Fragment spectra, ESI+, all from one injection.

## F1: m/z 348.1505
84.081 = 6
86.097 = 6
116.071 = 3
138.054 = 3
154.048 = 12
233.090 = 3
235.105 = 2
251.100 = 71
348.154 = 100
Low-mass fragments fit 86.097 C5H12N+, 84.081 C5H10N+. No formula scored well. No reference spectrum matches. RT 2.6 min.

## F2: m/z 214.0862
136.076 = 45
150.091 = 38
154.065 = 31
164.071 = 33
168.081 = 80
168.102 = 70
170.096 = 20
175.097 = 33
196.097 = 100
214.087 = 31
Composition C13H12NO2+; not identified further. This ion alone may not settle the call. RT 3.0 min.

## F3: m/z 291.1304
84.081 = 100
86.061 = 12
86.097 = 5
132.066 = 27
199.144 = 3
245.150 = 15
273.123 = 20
Low-mass fragments fit 132.066 C5H10NO3+, 86.061 C4H8NO+, 84.081 C5H10N+. Possible markers: 84.081 (lysine or pipecolate immonium). Formula candidates: C10H19N4O6+ (71% of fragment height). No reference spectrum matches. RT 1.9 min.

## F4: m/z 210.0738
84.082 = 4
110.061 = 7 (C6H8NO+)
124.076 = 7 (C7H10NO+ loss of CH3NaO3)
136.037 = 100 (C5H7NNaO2+ loss of C3H6O2)
146.097 = 4
149.116 = 4
164.107 = 13
178.048 = 47 (C7H9NNaO3+ loss of CH4O)
192.102 = 7
210.075 = 54 (C8H13NNaO4+ (precursor))
Ion formula probably C8H13NNaO4+. RT 2.0 min.

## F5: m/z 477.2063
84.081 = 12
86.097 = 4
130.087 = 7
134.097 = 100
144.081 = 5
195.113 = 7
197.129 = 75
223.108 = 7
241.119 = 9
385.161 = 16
Low-mass fragments fit 134.097 C9H12N+, 130.087 C6H12NO2+, 84.081 C5H10N+. Formula candidates: C20H33N2O11+ (98% of fragment height); C24H33N2O6S+ (95% of fragment height). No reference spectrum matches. RT 2.7 min.

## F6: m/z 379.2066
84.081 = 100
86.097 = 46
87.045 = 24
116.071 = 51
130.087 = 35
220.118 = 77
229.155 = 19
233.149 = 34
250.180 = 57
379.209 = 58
Precursor loses C6H10O4 to 233.149. Low-mass fragments fit 130.087 C6H12NO2+, 116.071 C5H10NO2+, 87.045 C4H7O2+, 86.097 C5H12N+, 84.081 C5H10N+. Possible markers: 86.097 (leucine or isoleucine immonium), 84.081 (lysine or pipecolate immonium). Formula candidates: C16H31N2O8+ (87% of fragment height). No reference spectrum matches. RT 3.2 min.

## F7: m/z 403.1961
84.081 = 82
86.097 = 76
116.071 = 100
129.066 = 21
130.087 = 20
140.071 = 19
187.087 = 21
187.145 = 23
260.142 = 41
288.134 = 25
Low-mass fragments fit 130.087 C6H12NO2+, 129.066 C5H9N2O2+, 116.071 C5H10NO2+, 86.097 C5H12N+, 84.081 C5H10N+. Possible markers: 86.097 (leucine or isoleucine immonium), 84.081 (lysine or pipecolate immonium). No formula scored well. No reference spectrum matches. RT 3.9 min.

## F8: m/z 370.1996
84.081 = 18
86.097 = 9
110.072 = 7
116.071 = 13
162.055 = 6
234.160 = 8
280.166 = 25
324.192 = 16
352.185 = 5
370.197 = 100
Low-mass fragments fit 116.071 C5H10NO2+, 86.097 C5H12N+, 84.081 C5H10N+. Possible markers: 86.097 (leucine or isoleucine immonium), 84.081 (lysine or pipecolate immonium). No formula scored well. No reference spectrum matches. RT 2.6 min.

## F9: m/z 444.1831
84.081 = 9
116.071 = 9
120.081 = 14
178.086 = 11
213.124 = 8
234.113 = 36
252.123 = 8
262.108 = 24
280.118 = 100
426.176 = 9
Formula candidates: C15H30N3O12+ (88% of fragment height). The first would be C15H29N3O12 as [M+H]+. Assuming C15H30N3O12+: main product ions: 280.118 C14H18NO5+, 262.108 C14H16NO4+, 252.123 C13H18NO4+, 234.113 C13H16NO3+, 213.124 C10H17N2O3+, 178.086 C10H12NO2+, 120.081 C8H10N+, 116.071 C5H10NO2+, 84.081 C5H10N+. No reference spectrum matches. RT 2.4 min.

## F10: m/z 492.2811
116.069 = 2
385.260 = 2
386.244 = 5 (C22H32N3O3+)
401.255 = 16 (C22H33N4O3+ loss of C2H5NO3)
403.271 = 4 (C22H35N4O3+ loss of C2H3NO3)
428.266 = 2 (C23H34N5O3+ loss of CH2O2 + H2O)
446.277 = 27 (C23H36N5O4+ loss of CH2O2)
447.261 = 11 (C23H35N4O5+ loss of CH3NO)
448.293 = 3 (C23H38N5O4+ loss of CO2)
492.283 = 100 (C24H38N5O6+ (precursor))
Likely formula C24H37N5O6 ([M+H]+, ion C24H38N5O6+). RT 3.2 min.
Candidates for C24H37N5O6 [M+H]+, with the chance of each: O=COCN1CCCN2CCN(CC(=O)O)CCCN(CC1)CC(Cc1ccc([N+](=O)[O-])cc1)C2 (35%) | not listed (65%)

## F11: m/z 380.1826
83.050 = 8 (C5H7O+)
111.045 = 39 (C6H7O2+)
120.081 = 100 (C8H10N+)
219.149 = 50 (C13H19N2O+)
247.144 = 15 (C14H19N2O2+)
253.155 = 10 (C13H21N2O3+)
261.081 = 45
270.181 = 9
278.107 = 26
281.113 = 15 (C13H17N2O5+ loss of C5H9NO)
Ion formula probably C18H26N3O6+. RT 2.6 min.

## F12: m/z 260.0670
84.045 = 7 (C4H6NO+)
84.081 = 7
178.123 = 10
188.107 = 8
196.133 = 6
206.118 = 14
214.061 = 28 (C11H8N3O2+ loss of CH2O2)
224.128 = 31
232.072 = 93 (C11H10N3O3+ loss of CO)
260.067 = 100 (C12H10N3O4+ (precursor))
Likely formula C12H9N3O4 ([M+H]+, ion C12H10N3O4+). RT 2.7 min.

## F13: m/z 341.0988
84.081 = 6
86.097 = 4
108.056 = 6 (C5H6N3+)
120.045 = 19 (C7H6NO+)
176.057 = 43 (C7H6N5O+)
267.099 = 5 (C13H11N6O+ loss of C2H2O3)
269.115 = 5 (C13H13N6O+ loss of C2O3)
295.094 = 38 (C14H11N6O2+ loss of CH2O2)
313.105 = 100 (C14H13N6O3+ loss of CO)
341.097 = 29 (C15H13N6O4+ (precursor))
Tentatively Nc1nc2ncc(CN(C=O)c3ccc(C(=O)O)cc3)nc2c(=O)[nH]1 (C15H12N6O4, [M+H]+). RT 3.0 min.
Candidates for C15H12N6O4 [M+H]+, with the chance of each: Nc1nc2ncc(CN(C=O)c3ccc(C(=O)O)cc3)nc2c(=O)[nH]1 (54%) | Nc1nc2ncc(CNc3ccc(C(=O)C(=O)O)cc3)nc2c(=O)[nH]1 (5%) | not listed (41%)

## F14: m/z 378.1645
84.081 = 50 (C5H10N+)
86.097 = 93 (C5H12N+)
116.071 = 53 (C5H10NO2+)
120.081 = 27 (C8H10N+)
130.050 = 28 (C5H8NO3+)
185.092 = 75 (C8H13N2O3+)
201.122 = 27
213.087 = 100 (C9H13N2O4+)
324.201 = 27
378.165 = 67 (C18H24N3O6+ (precursor))
Ion formula probably C18H24N3O6+. RT 3.1 min.
Candidates for C18H23N3O6 [M+H]+, with the chance of each: Pro-Asp-Phe, O=C(O)CC(NC(=O)C1CCCN1)C(=O)NC(Cc1ccccc1)C(=O)O (41%) | not listed (59%)

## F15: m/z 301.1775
84.081 = 18 (C5H10N+)
86.097 = 16 (C5H12N+)
112.113 = 13 (C7H14N+)
116.071 = 15 (C5H10NO2+)
142.086 = 46 (C7H12NO2+)
158.118 = 62 (C8H16NO2+)
241.155 = 30 (C12H21N2O3+ loss of C2H4O2)
266.066 = 15
283.165 = 16 (C14H23N2O4+ loss of H2O)
301.177 = 100 (C14H25N2O5+ (precursor))
Ion formula probably C14H25N2O5+. RT 2.3 min.

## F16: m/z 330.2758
86.097 = 59 (C5H12N+)
177.128 = 19 (C12H17O+)
185.165 = 54 (C10H21N2O+)
195.138 = 70
213.148 = 19 (C12H21O3+)
242.175 = 100 (C13H24NO3+ loss of C4H12N2)
259.100 = 28
295.121 = 38
313.249 = 39 (C17H33N2O3+ loss of NH3)
330.275 = 67 (C17H36N3O3+ (precursor))
Likely formula C17H35N3O3 ([M+H]+, ion C17H36N3O3+). This scan alone may not settle the call. RT 3.2 min.
Candidates for C17H35N3O3 [M+H]+, with the chance of each: NCCCCNCCCNC(=O)CCCCCCCCC(=O)O (in silico) (9%) | NCCCNCCCCNC(=O)CCCCCCCCC(=O)O (in silico) (6%) | not listed (85%)

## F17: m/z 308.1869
84.081 = 8 (C5H10N+)
149.060 = 43 (C9H9O2+)
163.075 = 14 (C10H11O2+)
165.055 = 7 (C9H9O3+)
213.149 = 18 (C12H21O3+ loss of C5H5NO)
255.139 = 6 (C17H19O2+ loss of 2 H2O + NH3)
273.150 = 15 (C17H21O3+ loss of H2O + NH3)
290.175 = 8 (C17H24NO3+ loss of H2O)
291.160 = 11 (C17H23O4+ loss of NH3)
308.186 = 100 (C17H26NO4+ (precursor))
Likely formula C17H25NO4 ([M+H]+, ion C17H26NO4+). RT 3.8 min.
Candidates for C17H25NO4 [M+H]+, with the chance of each: O=C(O)CCCCCCCC1NCCc2cc(O)c(O)cc21 (43%) | NCC1OC(C2CCCOCCC2)Cc2c1ccc(O)c2O (6%) | CCC1CCCC(C2Cc3c(ccc(O)c3O)C(CN)O2)O1 (5%) | NCC1OC(C2CCCC(CO)C2)Cc2c1ccc(O)c2O (4%) | not listed (42%)

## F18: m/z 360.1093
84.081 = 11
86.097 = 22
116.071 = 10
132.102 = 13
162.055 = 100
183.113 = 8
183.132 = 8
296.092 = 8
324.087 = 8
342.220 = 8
Low-mass fragments fit 132.102 C6H14NO2+, 116.071 C5H10NO2+, 86.097 C5H12N+, 84.081 C5H10N+. Possible markers: 86.097 (leucine or isoleucine immonium). No formula scored well. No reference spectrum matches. RT 3.0 min.

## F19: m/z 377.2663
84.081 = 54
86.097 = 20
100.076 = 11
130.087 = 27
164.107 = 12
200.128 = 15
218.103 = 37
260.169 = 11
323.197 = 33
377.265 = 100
Low-mass fragments fit 130.087 C6H12NO2+, 100.076 C5H10NO+, 86.097 C5H12N+, 84.081 C5H10N+. Possible markers: 86.097 (leucine or isoleucine immonium), 84.081 (lysine or pipecolate immonium). No formula scored well. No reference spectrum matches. RT 2.9 min.

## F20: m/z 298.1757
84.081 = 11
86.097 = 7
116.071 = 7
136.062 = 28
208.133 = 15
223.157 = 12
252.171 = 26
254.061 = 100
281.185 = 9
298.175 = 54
Precursor loses CH2O2 to 252.171. Low-mass fragments fit 136.062 C5H6N5+, 116.071 C5H10NO2+, 86.097 C5H12N+, 84.081 C5H10N+. Possible markers: 136.062 (protonated adenine). No formula scored well. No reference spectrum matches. RT 2.4 min.

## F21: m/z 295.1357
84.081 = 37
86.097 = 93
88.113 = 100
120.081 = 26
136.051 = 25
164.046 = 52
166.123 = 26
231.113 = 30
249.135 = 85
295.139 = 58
Low-mass fragments fit 88.113 C5H14N+, 86.097 C5H12N+, 84.081 C5H10N+. Possible markers: 86.097 (leucine or isoleucine immonium), 84.081 (lysine or pipecolate immonium). No formula scored well. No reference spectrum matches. RT 2.9 min.

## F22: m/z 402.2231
84.081 = 6 (C5H10N+)
86.097 = 6 (C5H12N+)
110.072 = 23 (C5H8N3+)
180.102 = 7 (C10H14NO2+)
209.092 = 9 (C10H13N2O3+)
209.140 = 15
227.103 = 39 (C10H15N2O4+)
237.135 = 11 (C10H21O6+)
358.198 = 7 (C16H28N3O6+ loss of C2H4O)
402.224 = 100 (C18H32N3O7+ (precursor))
Ion formula probably C18H32N3O7+. RT 2.7 min.

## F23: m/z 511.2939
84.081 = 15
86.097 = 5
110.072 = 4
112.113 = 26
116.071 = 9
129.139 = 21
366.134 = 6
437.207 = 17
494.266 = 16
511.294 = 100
Low-mass fragments fit 129.139 C7H17N2+, 116.071 C5H10NO2+, 112.113 C7H14N+, 86.097 C5H12N+, 84.081 C5H10N+. Possible markers: 86.097 (leucine or isoleucine immonium), 84.081 (lysine or pipecolate immonium). Formula candidates: C28H39N4O5+ (97% of fragment height). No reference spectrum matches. RT 3.1 min.

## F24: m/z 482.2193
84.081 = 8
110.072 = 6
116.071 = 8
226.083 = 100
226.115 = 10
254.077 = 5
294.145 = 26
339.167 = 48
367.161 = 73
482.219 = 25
Low-mass fragments fit 116.071 C5H10NO2+, 84.081 C5H10N+. No formula scored well. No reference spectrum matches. RT 2.6 min.

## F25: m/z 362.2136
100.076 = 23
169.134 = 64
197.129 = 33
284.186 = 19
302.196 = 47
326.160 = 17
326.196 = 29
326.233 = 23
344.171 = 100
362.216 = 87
Low-mass fragments fit 100.076 C5H10NO+. No formula scored well. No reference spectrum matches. RT 3.7 min.

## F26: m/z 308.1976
84.081 = 7 (C5H10N+)
85.066 = 7 (C5H9O+)
86.097 = 8 (C5H12N+)
116.071 = 4 (C5H10NO2+)
139.112 = 5 (C9H15O+)
163.123 = 96 (C10H15N2+)
209.129 = 7 (C11H17N2O2+ loss of C5H9NO)
237.149 = 6 (C14H21O3+ loss of C2H5N3)
262.192 = 6 (C15H24N3O+ loss of CH2O2)
308.196 = 100 (C16H26N3O3+ (precursor))
Likely formula C16H25N3O3 ([M+H]+, ion C16H26N3O3+). Class: Carboxylic acids and derivatives. RT 3.5 min.

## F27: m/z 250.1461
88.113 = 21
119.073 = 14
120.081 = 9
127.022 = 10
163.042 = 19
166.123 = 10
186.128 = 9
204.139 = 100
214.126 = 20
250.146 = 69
Ion formula probably C11H22NO5+. The selected precursor is its M+2 isotope peak. RT 3.0 min.

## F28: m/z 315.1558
84.081 = 13 (C5H10N+)
116.071 = 9 (C5H10NO2+)
134.097 = 100 (C9H12N+)
138.091 = 12 (C8H12NO+)
156.102 = 21 (C8H14NO2+)
195.113 = 9 (C10H15N2O2+)
207.053 = 7
223.108 = 9 (C11H15N2O3+ loss of C3H8O3)
297.181 = 21
315.154 = 15 (C14H23N2O6+ (precursor))
Ion formula probably C14H23N2O6+. This ion alone may not settle the call. RT 2.8 min.

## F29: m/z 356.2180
116.071 = 100 (C5H10NO2+)
169.134 = 48 (C9H17N2O+)
173.092 = 90 (C7H13N2O3+)
197.129 = 47 (C10H17N2O2+)
213.160 = 35 (C11H21N2O2+)
241.155 = 38 (C12H21N2O3+)
255.171 = 66 (C13H23N2O3+)
312.193 = 26 (C15H26N3O4+ loss of C2H4O)
338.269 = 29
356.214 = 37
Ion formula probably C17H30N3O5+. RT 3.8 min.

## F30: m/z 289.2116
84.081 = 100 (C5H10N+)
86.097 = 13 (C5H12N+)
100.113 = 12 (C6H14N+)
130.087 = 74 (C6H12NO2+)
144.066 = 42 (C6H10NO3+)
152.071 = 48 (C8H10NO2+)
212.165 = 14 (C12H22NO2+ loss of C2H7NO2)
229.191 = 63 (C12H25N2O2+ loss of C2H4O2)
271.108 = 9
289.213 = 97 (C14H29N2O4+ (precursor))
Likely formula C14H28N2O4 ([M+H]+, ion C14H29N2O4+). Class: Carboxylic acids and derivatives. RT 2.3 min.

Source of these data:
Organism: Mus musculus
Instrument: Q Exactive
Study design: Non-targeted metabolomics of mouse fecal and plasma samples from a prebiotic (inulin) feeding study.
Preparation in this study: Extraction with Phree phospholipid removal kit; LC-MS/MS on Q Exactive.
Material: feces
Treatment: inulin prebiotic
Extract: Phree phospholipid removal kit
Project: Plasma and Fecal Samples
MassIVE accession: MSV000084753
